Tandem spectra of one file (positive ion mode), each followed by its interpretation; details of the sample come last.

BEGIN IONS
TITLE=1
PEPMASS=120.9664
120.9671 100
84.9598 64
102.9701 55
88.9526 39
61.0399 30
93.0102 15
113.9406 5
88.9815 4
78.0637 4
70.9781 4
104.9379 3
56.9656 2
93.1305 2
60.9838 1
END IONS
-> Likely inorganic or metal-containing ion. It comes off at 3.4 min.

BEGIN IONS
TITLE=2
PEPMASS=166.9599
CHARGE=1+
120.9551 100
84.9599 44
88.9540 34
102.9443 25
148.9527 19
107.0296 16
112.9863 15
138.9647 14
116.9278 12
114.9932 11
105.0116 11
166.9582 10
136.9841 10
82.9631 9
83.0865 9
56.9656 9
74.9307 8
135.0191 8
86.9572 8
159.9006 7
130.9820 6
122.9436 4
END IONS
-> Likely inorganic or metal-containing ion. It comes off at 3.5 min.

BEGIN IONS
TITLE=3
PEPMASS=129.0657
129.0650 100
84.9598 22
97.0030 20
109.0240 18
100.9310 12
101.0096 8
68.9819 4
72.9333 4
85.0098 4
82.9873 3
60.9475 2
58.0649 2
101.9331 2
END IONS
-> Composition C5H9N2O2+; not identified further. This scan alone may not settle the call. It comes off at 3.5 min.

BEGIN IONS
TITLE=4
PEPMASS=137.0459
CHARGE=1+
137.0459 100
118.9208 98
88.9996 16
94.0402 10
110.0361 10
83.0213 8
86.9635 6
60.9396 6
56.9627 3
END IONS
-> Best ion formula, uncertain: C5H5N4O+. This spectrum alone may not be enough to confirm it. It comes off at 3.5 min.

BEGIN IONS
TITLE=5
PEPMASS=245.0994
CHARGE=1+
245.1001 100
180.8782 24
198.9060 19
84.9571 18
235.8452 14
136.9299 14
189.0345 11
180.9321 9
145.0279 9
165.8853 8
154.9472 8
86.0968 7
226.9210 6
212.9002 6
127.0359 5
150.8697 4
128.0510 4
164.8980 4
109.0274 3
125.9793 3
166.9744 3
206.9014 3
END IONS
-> No formula scored well. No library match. It comes off at 3.6 min.

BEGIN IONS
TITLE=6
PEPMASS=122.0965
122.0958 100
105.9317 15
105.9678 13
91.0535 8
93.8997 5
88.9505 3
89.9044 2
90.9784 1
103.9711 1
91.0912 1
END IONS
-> Best ion formula, uncertain: C8H12N+. It comes off at 3.7 min.

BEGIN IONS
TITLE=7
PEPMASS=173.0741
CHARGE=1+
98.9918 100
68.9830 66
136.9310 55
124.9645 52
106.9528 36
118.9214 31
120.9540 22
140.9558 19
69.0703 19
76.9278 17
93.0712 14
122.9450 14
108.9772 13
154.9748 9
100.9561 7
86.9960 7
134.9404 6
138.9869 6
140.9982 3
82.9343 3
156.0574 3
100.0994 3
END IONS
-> No formula scored well. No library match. It comes off at 3.8 min.

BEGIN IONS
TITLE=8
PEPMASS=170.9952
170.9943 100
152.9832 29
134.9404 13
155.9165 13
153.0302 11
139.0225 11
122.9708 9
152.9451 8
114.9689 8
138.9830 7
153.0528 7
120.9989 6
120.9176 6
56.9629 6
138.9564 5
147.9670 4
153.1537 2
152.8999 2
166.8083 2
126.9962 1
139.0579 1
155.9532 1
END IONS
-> Likely inorganic or metal-containing ion. This scan alone may not settle the call. It comes off at 3.9 min.

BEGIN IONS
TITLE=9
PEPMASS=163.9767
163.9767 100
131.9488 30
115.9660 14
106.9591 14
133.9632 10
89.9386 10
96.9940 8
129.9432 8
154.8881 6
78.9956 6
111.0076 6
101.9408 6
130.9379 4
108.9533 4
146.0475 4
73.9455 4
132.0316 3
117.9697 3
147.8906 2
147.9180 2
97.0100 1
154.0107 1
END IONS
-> Likely inorganic or metal-containing ion. This scan alone may not settle the call. It comes off at 3.9 min.

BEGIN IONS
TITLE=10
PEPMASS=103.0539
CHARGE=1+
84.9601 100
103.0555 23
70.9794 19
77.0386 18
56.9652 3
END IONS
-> Best ion formula, uncertain: C8H7+. Possibly formed in the source. Much of the strong signal is not assigned to this ion. It comes off at 4.2 min.

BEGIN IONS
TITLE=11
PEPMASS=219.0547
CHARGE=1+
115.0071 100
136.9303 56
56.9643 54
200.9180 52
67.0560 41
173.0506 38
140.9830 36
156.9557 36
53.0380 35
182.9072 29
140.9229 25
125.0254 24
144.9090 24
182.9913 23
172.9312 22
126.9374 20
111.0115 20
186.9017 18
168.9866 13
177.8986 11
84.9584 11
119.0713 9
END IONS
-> Likely calcium adduct ion: CaC7H15O5+. This scan alone may not settle the call. It comes off at 4.2 min.

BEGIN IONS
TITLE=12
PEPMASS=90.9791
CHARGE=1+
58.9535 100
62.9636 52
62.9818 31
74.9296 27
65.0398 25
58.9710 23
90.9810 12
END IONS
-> Likely inorganic or metal-containing ion. It comes off at 4.2 min.

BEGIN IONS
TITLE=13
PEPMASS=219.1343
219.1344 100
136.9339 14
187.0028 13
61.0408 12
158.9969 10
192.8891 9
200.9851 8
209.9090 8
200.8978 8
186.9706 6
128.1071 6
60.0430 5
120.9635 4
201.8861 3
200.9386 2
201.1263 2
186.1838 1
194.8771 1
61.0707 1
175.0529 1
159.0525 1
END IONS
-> Composition C9H19N2O4+; not identified further. This scan alone may not settle the call. It comes off at 4.4 min.

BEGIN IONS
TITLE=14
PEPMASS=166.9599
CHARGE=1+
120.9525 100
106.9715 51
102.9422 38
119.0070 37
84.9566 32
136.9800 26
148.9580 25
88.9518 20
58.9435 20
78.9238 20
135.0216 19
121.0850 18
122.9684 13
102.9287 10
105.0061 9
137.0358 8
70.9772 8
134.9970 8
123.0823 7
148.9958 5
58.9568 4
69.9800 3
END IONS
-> Likely inorganic or metal-containing ion. This scan alone may not settle the call. It comes off at 4.6 min.

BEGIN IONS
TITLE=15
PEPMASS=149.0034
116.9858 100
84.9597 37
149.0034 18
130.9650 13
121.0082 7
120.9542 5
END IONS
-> Likely inorganic or metal-containing ion. It comes off at 4.6 min.

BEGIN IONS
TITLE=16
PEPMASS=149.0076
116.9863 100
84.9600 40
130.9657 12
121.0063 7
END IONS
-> Likely inorganic or metal-containing ion. It comes off at 4.9 min.

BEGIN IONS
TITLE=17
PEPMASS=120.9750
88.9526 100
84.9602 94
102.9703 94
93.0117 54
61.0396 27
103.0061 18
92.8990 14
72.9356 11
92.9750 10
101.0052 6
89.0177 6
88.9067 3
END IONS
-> Likely inorganic or metal-containing ion. It comes off at 5.0 min.

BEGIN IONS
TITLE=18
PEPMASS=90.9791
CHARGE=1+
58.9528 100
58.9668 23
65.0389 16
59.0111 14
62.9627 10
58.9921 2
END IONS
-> Likely inorganic or metal-containing ion. It comes off at 5.3 min.

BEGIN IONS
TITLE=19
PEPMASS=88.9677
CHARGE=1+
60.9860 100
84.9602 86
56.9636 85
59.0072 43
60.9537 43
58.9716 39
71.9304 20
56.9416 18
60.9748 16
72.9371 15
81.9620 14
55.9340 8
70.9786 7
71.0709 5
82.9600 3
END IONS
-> Likely inorganic or metal-containing ion. It comes off at 5.5 min.

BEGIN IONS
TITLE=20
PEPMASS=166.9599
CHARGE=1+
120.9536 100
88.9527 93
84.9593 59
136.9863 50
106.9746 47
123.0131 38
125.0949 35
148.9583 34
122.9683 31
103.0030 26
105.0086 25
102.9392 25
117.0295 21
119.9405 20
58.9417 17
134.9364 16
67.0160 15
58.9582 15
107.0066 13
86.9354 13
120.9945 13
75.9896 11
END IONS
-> Likely inorganic or metal-containing ion. This scan alone may not settle the call. It comes off at 5.5 min.

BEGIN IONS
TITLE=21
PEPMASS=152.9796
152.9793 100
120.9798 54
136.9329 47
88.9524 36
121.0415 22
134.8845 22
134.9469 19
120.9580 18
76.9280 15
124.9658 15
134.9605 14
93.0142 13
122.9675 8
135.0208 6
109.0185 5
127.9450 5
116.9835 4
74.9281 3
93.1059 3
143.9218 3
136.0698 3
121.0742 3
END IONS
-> Likely inorganic or metal-containing ion. This scan alone may not settle the call. It comes off at 5.8 min.

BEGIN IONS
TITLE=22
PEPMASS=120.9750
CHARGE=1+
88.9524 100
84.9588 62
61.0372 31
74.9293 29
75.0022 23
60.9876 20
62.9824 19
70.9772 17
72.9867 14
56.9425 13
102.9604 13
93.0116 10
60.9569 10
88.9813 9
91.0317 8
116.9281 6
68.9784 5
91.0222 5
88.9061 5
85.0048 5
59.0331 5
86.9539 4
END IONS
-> Likely inorganic or metal-containing ion. It comes off at 6.1 min.

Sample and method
Source: Mus musculus
Mass spectrometer: 6545 Q-TOF LC/MS
This injection: latitude and longitude as deposited: 40.00 N, 83.02 W; health: ARDS (acute respiratory distress syndrome); treatment: IL-10 engineered extracellular vesicles; extract: chloroform-methanol-water (1:3:1); material: bronchoalveolar lavage fluid
Title: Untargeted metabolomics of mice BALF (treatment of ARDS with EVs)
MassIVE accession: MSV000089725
